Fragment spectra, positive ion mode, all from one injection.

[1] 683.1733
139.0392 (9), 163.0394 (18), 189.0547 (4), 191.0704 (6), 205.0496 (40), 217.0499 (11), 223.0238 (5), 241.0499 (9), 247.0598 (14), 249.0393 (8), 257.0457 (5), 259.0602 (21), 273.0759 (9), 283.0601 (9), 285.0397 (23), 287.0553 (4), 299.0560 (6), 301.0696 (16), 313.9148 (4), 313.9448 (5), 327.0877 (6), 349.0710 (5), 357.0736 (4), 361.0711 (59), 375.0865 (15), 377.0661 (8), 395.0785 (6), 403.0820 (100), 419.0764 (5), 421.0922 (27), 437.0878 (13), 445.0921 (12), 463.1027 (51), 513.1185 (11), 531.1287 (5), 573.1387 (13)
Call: Candidate ion formulas, none certain: C30H36O16P+ (100% of fragment height). Eluted at 272 s.

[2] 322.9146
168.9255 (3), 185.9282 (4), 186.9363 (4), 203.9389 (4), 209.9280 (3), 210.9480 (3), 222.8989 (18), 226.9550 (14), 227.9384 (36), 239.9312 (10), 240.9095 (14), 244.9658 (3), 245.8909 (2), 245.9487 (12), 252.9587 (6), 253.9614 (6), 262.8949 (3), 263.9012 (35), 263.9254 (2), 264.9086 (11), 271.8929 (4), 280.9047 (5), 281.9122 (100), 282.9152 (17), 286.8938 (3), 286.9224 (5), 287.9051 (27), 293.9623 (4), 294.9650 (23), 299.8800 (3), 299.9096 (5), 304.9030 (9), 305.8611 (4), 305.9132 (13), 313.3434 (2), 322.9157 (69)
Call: Reads as inorganic or metal-containing ion. Eluted at 17 s.

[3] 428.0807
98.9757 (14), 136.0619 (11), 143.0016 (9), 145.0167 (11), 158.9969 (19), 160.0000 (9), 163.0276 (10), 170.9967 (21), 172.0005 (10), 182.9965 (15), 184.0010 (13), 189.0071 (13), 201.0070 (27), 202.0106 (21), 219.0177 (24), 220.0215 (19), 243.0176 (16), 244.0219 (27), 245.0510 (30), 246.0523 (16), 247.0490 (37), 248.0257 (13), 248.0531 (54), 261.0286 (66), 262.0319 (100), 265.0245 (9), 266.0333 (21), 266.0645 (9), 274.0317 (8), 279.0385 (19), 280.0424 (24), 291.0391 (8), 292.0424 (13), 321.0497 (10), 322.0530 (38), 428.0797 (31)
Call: Reads as metal adduct ion. Eluted at 29 s.

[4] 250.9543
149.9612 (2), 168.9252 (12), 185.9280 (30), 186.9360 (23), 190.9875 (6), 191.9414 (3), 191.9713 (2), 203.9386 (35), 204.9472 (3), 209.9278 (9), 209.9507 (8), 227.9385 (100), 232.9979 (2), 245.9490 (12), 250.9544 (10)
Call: Reads as inorganic or metal-containing ion. Eluted at 20 s.

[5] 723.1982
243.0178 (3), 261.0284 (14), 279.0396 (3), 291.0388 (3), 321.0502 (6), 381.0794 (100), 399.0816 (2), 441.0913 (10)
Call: Candidate ion formulas, none certain: C21H43N2O23S+ (100% of fragment height). Under C21H43N2O23S+: main product ions: 441.0913 C12H25O15S+, 261.0284 C6H13O9S+. Eluted at 30 s.

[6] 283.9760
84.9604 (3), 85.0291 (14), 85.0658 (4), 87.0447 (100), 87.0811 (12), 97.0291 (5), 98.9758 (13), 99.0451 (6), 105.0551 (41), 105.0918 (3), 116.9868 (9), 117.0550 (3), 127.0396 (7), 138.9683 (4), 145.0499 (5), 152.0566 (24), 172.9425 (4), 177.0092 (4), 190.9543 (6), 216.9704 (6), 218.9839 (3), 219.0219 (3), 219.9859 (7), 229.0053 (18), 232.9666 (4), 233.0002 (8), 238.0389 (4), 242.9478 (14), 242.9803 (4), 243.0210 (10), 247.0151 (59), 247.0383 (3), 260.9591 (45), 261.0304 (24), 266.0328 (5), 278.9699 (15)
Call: Not annotated. Eluted at 34 s.

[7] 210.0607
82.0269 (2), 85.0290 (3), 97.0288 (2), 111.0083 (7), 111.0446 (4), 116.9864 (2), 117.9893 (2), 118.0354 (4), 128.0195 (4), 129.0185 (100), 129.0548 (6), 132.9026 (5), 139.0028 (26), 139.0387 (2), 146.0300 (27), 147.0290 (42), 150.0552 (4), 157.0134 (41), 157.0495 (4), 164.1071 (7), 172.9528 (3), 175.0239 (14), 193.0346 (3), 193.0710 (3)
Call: Likely Citric acid, O=C(O)CC(O)(CC(=O)O)C(=O)O (C6H8O7, [M+NH4]+). Likely class: Carboxylic acids and derivatives. Eluted at 36 s.
Candidates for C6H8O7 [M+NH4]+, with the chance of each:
Citric acid, O=C(O)CC(O)(CC(=O)O)C(=O)O (89%)
something else (11%)
Peak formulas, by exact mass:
175.0239 = C6H7O6+ loss of H2O + NH3
157.0134 = C6H5O5+ loss of 2 H2O + NH3
147.0290 = C5H7O5+ loss of CH5NO2
129.0185 = C5H5O4+ loss of CH7NO3
111.0083 = C5H3O3+ loss of CH9NO4

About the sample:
Source: Psychotria insularum
Acquired on: Q Exactive
Preparation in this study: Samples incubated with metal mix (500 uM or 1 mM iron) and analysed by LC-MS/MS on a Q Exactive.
Dose: 500 uM
Treatment: metal mix with iron, 500 uM
Material: leaf extract
Data set: 10142020 Fe binding compounds
